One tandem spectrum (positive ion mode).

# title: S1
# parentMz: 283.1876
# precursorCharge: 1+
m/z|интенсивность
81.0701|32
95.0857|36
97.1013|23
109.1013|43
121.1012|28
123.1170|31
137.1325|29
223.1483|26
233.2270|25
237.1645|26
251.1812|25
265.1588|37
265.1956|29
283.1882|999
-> Ion formula probably C14H28NaO4+. The call may need more than this one scan. (p = 0.62). Retention 19.7 min.
Peak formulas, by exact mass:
- 283.1882: precursor
- 137.1325: C10H17+
- 123.1170: C9H15+
- 121.1012: C9H13+
- 109.1013: C8H13+
- 97.1013: C7H13+
- 95.0857: C7H11+
- 81.0701: C6H9+

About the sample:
Instrument: Q Exactive HF
Sample: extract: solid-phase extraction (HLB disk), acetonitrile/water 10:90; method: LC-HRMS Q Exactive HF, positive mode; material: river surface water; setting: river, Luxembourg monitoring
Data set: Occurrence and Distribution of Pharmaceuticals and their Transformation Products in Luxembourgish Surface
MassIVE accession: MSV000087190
